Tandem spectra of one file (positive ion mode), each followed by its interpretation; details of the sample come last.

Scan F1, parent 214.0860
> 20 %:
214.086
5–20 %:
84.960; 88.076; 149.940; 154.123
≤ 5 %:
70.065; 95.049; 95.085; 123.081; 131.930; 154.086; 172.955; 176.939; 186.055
Tentative composition C13H12NO2+. This scan alone may not settle the call. RT 2.3 min.

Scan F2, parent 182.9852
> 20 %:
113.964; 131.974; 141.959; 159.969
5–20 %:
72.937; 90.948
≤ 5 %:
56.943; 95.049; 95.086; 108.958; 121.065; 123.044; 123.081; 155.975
Reads as inorganic or metal-containing ion. RT 2.2 min.

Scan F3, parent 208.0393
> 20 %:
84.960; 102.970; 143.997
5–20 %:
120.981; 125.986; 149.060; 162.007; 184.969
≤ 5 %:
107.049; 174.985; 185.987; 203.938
Likely calcium adduct ion: CaC7H10N3O2+. This scan alone may not settle the call. RT 2.2 min.

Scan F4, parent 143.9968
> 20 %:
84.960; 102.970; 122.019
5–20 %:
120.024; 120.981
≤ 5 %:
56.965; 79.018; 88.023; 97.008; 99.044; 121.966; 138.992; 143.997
Reads as inorganic or metal-containing ion. RT 2.0 min.

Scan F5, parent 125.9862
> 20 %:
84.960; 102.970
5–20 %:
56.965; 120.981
Likely calcium adduct ion: CaC3H4NO2+. RT 2.1 min.

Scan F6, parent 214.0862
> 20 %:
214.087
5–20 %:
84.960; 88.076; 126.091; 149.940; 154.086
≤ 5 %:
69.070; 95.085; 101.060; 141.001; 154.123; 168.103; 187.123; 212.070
Tentative composition C13H12NO2+. This scan alone may not settle the call. RT 2.0 min.

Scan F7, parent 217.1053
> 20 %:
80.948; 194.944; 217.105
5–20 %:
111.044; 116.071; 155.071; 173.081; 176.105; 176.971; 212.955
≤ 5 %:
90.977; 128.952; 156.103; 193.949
No confident match or formula. RT 2.1 min.

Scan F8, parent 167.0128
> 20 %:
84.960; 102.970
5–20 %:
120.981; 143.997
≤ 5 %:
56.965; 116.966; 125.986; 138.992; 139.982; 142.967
Reads as inorganic or metal-containing ion. RT 2.2 min.

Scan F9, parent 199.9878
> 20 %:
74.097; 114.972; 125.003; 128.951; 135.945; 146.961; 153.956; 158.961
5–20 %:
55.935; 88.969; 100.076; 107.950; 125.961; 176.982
Reads as inorganic or metal-containing ion. RT 2.3 min.

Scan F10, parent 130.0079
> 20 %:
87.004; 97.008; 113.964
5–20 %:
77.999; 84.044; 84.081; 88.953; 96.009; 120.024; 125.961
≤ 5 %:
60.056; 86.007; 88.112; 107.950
No confident match or formula. RT 2.3 min.

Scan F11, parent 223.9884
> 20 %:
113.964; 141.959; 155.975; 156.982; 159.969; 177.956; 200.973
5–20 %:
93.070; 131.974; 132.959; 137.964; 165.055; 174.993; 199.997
Reads as inorganic or metal-containing ion. RT 2.2 min.

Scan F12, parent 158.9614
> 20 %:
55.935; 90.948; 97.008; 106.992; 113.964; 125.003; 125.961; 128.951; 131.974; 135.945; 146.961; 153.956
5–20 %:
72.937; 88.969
Reads as inorganic or metal-containing ion. RT 2.2 min.

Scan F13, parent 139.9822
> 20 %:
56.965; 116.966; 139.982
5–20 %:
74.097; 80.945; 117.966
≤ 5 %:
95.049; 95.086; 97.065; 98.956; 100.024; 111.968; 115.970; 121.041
Reads as inorganic or metal-containing ion. This scan alone may not settle the call. RT 2.1 min.

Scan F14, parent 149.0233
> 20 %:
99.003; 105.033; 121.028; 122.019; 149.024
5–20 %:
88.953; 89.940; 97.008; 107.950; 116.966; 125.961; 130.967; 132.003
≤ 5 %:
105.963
Tentative composition C8H5O3+. This scan alone may not settle the call. RT 2.3 min.

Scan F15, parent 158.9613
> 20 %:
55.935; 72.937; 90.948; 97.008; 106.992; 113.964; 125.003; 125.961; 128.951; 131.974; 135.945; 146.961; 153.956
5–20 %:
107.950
Reads as inorganic or metal-containing ion. RT 2.0 min.

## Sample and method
MS platform: Q Exactive
Sample: material: standard mix; method: C18 RP UHPLC positive, Q Exactive; run type: standard
Data set: Neurogerm Core buffer-stored samples.
